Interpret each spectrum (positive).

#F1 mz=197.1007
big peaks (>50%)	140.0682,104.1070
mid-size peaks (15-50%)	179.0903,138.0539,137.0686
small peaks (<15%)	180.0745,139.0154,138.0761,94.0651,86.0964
Tentatively Arginine, NC(N)=NCCCC(N)C(=O)O (C6H14N4O2, [M+Na]+). (p = 0.57). RT = 0.3 min.
Ranked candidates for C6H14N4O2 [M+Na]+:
Arginine, NC(N)=NCCCC(N)C(=O)O, p=57%
none of these, p=43%
Annotated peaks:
86.0964 C5H12N+
104.1070 C5H14NO+ (CN3NaO lost)
137.0686 C5H10N2NaO+ (CH4N2O lost)
140.0682 C5H11NNaO2+ (CH3N3 lost)
179.0903 C6H12N4NaO+ (H2O lost)
180.0745 C6H11N3NaO2+ (NH3 lost)

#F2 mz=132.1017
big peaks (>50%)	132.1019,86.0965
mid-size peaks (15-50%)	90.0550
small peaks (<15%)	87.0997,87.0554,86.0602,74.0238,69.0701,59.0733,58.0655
[M+H]+ of C6H13NO2; a weak lead is Leucine, CC(C)CC(N)C(=O)O or something close to it. Class: Carboxylic acids and derivatives. (p = 0.55). RT = 0.3 min.
Ranked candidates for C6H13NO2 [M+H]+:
Leucine, CC(C)CC(N)C(=O)O, p=55%
Isoleucine, CCC(C)C(N)C(=O)O, p=6%
none of these, p=39%
Annotated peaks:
58.0655 C3H8N+ (C3H6O2 lost)
69.0701 C5H9+ (CH5NO2 lost)
86.0965 C5H12N+ (CH2O2 lost)
90.0550 C3H8NO2+ (C3H6 lost)
132.1019 C6H14NO2+ precursor

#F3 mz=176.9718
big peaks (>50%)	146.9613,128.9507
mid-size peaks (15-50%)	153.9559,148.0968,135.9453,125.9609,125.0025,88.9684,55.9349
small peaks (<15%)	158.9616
Reads as inorganic or metal-containing ion. (p = 0.80). RT = 0.2 min

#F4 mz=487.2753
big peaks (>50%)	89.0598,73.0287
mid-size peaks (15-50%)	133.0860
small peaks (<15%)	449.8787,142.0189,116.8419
Ion formula probably C21H43O12+. (p = 0.54). RT = 0.2 min.
Ranked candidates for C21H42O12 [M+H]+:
O=COCCOCCOCCOCCOCCOCCOCCOCCOCCOCCO (in silico), p=14%
none of these, p=86%
Annotated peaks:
73.0287 C3H5O2+
89.0598 C4H9O2+
133.0860 C6H13O3+

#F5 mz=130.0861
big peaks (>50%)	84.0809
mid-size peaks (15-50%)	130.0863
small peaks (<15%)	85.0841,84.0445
Tentatively Pipecolic acid, O=C(O)C1CCCCN1 (C6H11NO2, [M+H]+). Class: Carboxylic acids and derivatives. (p = 0.69). RT = 0.2 min.
Ranked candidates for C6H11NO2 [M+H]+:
Pipecolic acid, O=C(O)C1CCCCN1, p=69%
none of these, p=31%
Annotated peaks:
84.0445 C4H6NO+ (C2H6O lost)
84.0809 C5H10N+ (CH2O2 lost)
130.0863 C6H12NO2+ precursor

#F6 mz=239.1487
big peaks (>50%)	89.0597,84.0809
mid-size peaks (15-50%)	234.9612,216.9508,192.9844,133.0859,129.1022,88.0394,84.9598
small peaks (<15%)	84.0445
Small ions: 133.0859 C6H13O3+, 129.1022 C6H13N2O+, 89.0597 C4H9O2+, 88.0394 C3H6NO2+, 84.0809 C5H10N+, 84.0445 C4H6NO+. Possible markers: 133.0859 (polyethylene glycol unit), 89.0597 (polyethylene glycol unit), 84.0809 (lysine or pipecolate immonium). No confident formula. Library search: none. RT = 0.2 min

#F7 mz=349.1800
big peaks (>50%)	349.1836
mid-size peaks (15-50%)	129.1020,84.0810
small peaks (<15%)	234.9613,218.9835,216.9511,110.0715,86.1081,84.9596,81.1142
Small ions: 84.0810 C5H10N+. Possible markers: 84.0810 (lysine or pipecolate immonium). No confident formula. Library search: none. RT = 0.2 min

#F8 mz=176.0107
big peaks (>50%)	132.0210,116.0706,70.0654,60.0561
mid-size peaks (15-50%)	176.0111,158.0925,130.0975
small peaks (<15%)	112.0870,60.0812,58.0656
Precursor loses CO2 to 132.0210. No confident formula. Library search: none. RT = 0.3 min

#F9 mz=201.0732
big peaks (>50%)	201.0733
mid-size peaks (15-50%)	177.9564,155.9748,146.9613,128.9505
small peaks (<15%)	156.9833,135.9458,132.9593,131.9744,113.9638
Reads as inorganic or metal-containing ion. (p = 0.80). RT = 0.2 min

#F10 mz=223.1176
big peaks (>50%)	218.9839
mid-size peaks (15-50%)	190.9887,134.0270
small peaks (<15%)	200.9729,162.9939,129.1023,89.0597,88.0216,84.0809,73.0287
Small ions: 129.1023 C6H13N2O+, 89.0597 C4H9O2+, 84.0809 C5H10N+, 73.0287 C3H5O2+. No confident formula. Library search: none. RT = 0.2 min

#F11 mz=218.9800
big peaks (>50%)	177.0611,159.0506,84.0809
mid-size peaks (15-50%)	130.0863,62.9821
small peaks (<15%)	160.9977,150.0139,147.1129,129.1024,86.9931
Reads as inorganic or metal-containing ion. A better scan would help confirm this. (p = 0.77). RT = 0.2 min

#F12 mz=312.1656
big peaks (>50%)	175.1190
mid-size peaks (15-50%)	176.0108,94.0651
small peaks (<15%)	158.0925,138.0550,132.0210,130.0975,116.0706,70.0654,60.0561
Small ions: 116.0706 C5H10NO2+, 94.0651 C6H8N+, 70.0654 C4H8N+. No confident formula. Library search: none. RT = 0.3 min

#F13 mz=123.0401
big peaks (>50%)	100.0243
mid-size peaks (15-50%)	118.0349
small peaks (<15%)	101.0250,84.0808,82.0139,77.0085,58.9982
Probably not a sample metabolite as such: magnesium adduct ion, MgC4H7N2O+. (p = 0.89). RT = 0.2 min

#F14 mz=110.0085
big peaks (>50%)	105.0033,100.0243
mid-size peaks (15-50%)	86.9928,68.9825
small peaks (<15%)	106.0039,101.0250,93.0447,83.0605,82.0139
Probably not a sample metabolite as such: magnesium adduct ion, MgC3H4NO2+. (p = 0.96). RT = 0.2 min

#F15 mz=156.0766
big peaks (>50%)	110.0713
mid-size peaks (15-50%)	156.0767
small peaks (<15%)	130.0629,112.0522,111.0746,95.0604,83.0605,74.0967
Likely histidine, NC(Cc1c[nH]cn1)C(=O)O (C6H9N3O2, [M+H]+). (p = 0.73). RT = 0.2 min.
Ranked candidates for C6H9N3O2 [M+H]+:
histidine, NC(Cc1c[nH]cn1)C(=O)O, p=73%
none of these, p=27%
Annotated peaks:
95.0604 C5H7N2+ (CH3NO2 lost)
110.0713 C5H8N3+ histidine immonium
156.0767 C6H10N3O2+ precursor

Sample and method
Source given for the study: environmental samples
Mass spectrometer: Q Exactive
Preparation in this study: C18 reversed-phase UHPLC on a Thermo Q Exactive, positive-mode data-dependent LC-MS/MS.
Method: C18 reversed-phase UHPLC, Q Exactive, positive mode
Dataset: EMP 500 Metabolomics
